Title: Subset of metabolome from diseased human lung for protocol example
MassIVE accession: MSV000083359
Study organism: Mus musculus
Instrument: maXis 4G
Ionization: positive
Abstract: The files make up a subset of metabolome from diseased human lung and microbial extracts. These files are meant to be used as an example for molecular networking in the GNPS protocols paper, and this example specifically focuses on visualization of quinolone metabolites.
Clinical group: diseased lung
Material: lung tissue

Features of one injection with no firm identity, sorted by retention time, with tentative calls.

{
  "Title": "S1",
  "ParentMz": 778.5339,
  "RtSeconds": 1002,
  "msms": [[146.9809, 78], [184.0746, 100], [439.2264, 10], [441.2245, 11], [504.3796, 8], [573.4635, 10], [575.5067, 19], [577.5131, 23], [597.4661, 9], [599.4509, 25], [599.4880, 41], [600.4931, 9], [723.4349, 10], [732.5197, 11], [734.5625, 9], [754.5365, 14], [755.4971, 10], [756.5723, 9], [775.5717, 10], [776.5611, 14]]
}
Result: Likely the lipid PC 36:6 (C44H76NO8P, [M+H]+).

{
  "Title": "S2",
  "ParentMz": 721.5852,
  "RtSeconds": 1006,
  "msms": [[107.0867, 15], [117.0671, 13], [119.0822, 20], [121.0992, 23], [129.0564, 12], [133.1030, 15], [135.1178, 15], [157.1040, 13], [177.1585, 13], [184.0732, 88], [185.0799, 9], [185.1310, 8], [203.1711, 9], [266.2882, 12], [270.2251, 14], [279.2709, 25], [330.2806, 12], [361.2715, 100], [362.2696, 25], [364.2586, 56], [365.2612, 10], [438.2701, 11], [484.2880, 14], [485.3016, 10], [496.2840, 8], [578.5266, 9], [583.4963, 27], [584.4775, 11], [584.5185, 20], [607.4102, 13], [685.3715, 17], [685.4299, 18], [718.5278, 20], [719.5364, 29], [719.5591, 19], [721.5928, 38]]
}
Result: Small ions: 135.1178 C10H15+, 107.0867 C8H11+. No formula scored well. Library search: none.

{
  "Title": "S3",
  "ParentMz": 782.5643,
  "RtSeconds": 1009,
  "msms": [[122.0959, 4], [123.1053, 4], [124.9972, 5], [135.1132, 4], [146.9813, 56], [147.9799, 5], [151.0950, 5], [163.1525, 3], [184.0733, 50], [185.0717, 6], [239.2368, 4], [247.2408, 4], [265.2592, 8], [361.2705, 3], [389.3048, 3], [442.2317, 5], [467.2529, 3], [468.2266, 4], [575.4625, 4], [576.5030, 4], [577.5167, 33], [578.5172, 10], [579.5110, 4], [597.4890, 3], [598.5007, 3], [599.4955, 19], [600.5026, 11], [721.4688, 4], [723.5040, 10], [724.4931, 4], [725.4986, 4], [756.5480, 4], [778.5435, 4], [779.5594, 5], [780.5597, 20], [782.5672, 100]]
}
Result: Tentative composition C42H82NNaO8P+.
Fragment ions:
  782.5672 C42H82NNaO8P+ (precursor)
  724.4931 C38H72NNaO8P+ loss of C4H10
  467.2529 C23H41NaO6P+
  442.2317 C20H38NNaO6P+
  239.2368 C16H31O+
  151.0950 C6H15O4+
  147.9799 C3H3NO4P+
  146.9813 C2H5NaO4P+
  122.0959 C8H12N+

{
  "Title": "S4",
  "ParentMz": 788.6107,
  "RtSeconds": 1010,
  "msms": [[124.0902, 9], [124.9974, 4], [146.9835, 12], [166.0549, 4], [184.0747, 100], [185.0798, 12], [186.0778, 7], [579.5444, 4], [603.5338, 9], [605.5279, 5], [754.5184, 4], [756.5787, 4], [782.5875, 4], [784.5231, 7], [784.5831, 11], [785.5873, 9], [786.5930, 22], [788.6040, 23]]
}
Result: Tentative composition C44H87NO8P+.
Fragment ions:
  603.5338 C39H71O4+
  146.9835 C4H4O4P+

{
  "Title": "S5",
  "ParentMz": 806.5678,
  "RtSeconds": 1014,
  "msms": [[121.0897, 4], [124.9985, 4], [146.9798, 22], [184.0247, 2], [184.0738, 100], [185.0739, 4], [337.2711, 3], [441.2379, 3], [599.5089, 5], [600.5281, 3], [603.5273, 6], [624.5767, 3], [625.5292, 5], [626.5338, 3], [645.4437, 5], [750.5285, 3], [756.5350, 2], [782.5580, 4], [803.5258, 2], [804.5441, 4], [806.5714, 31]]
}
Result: Likely the lipid PC 38:6 (C46H80NO8P, [M+H]+).
Fragment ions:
  806.5714 C46H81NO8P+ (precursor)
  645.4437 C35H66O8P+
  124.9985 C2H6O4P+

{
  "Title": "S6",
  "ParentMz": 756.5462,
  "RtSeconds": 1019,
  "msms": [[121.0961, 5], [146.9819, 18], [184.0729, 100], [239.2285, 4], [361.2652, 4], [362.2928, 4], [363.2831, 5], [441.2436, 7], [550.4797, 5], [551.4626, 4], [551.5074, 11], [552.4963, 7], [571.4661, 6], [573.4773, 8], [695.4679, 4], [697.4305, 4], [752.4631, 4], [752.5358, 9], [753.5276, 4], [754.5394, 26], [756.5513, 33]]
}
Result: C42H79NO8P+; most likely C42H78NO8P as [M+H]+. No structure assigned. A better scan would help confirm this.
Fragment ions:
  756.5513 C42H79NO8P+ (precursor)
  571.4661 C37H63O4+
  551.5074 C35H67O4+

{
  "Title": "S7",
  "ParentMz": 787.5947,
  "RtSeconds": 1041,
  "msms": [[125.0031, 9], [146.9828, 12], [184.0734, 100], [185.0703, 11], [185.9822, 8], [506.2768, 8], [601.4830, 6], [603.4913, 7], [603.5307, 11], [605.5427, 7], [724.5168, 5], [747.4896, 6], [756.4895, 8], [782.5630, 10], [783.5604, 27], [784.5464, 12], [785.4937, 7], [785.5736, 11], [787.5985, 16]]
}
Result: C43H84N2O8P+; most likely C43H80NO8P as [M+NH4]+. No structure assigned.
Fragment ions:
  787.5985 C43H84N2O8P+ (precursor)
  146.9828 C4H4O4P+

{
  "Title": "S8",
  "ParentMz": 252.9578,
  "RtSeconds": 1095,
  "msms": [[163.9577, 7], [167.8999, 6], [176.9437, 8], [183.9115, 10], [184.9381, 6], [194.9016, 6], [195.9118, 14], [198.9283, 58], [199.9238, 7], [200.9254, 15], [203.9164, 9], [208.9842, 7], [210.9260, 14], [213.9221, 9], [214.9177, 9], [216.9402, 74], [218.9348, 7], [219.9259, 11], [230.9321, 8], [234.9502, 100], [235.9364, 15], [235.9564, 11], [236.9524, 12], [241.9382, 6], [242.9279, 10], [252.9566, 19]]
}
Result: Likely inorganic or metal-containing ion.
